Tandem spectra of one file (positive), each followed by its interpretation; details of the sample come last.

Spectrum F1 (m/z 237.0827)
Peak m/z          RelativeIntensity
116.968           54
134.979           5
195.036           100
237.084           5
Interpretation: Probably not a sample metabolite as such: calcium adduct ion, CaC8H21O3S+. Observed at 76.4 min.

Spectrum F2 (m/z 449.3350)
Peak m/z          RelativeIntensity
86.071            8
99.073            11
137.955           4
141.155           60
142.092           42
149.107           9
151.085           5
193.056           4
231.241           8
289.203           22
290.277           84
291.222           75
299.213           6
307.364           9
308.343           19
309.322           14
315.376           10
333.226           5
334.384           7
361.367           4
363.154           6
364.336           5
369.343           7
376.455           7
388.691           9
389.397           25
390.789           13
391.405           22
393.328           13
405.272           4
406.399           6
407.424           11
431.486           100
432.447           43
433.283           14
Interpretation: By mass alone: 149.107 C9H13N2+, 86.071 C3H8N3+. No formula scored well. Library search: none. Observed at 77.1 min.

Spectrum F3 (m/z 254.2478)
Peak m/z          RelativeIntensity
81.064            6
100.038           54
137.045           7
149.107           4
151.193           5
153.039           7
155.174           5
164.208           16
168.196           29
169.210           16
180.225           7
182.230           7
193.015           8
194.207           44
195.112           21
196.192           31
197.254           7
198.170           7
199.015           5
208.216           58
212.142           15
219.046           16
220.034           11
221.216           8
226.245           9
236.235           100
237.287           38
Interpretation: Ion formula probably C16H32NO+. Some main peaks are unassigned, so the spectrum may be mixed. Observed at 78.1 min.

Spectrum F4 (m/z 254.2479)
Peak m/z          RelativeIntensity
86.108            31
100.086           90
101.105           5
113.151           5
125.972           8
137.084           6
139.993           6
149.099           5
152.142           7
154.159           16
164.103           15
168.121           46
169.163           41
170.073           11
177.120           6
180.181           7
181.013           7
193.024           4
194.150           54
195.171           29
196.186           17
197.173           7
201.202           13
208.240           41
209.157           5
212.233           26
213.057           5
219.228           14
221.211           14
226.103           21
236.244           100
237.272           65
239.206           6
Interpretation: By mass alone: 154.159 C10H20N+. No formula scored well. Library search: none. Observed at 79.1 min.

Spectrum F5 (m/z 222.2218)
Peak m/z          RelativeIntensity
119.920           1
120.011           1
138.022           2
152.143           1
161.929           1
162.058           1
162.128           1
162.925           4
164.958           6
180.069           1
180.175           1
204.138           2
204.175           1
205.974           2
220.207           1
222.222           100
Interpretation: Neutral losses: C3H6 to 180.175. By mass alone: 152.143 C10H18N+. No formula scored well. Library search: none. Observed at 80.2 min.

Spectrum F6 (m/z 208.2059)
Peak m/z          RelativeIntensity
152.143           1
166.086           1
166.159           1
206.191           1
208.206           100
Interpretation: The ion is C14H26N+. Observed at 81.0 min.

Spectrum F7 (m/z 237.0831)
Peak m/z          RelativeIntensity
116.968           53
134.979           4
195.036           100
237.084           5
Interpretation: Probably not a sample metabolite as such: calcium adduct ion, CaC8H21O3S+. Observed at 81.6 min.

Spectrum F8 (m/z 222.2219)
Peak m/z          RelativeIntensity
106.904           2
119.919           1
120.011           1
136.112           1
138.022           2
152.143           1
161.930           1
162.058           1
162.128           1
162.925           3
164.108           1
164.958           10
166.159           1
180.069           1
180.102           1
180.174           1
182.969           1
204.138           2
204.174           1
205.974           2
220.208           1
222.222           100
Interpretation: By mass alone: 166.159 C11H20N+, 152.143 C10H18N+, 136.112 C9H14N+. No formula scored well. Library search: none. Observed at 87.3 min.

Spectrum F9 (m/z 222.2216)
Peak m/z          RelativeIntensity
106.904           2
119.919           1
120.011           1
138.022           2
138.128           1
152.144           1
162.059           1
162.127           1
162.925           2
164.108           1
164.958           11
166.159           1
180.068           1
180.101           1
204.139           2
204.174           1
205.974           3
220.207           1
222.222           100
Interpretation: By mass alone: 166.159 C11H20N+. No formula scored well. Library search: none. Observed at 89.4 min.

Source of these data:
Source: Homo sapiens
Instrument: LTQ Orbitrap Velos
Sample: material: primary lung fibroblasts; time: 36 h; method: lipidomics LC-MS/MS, positive mode, HSS T3, LTQ Orbitrap Velos; treatment: mock infection (no virus)
Data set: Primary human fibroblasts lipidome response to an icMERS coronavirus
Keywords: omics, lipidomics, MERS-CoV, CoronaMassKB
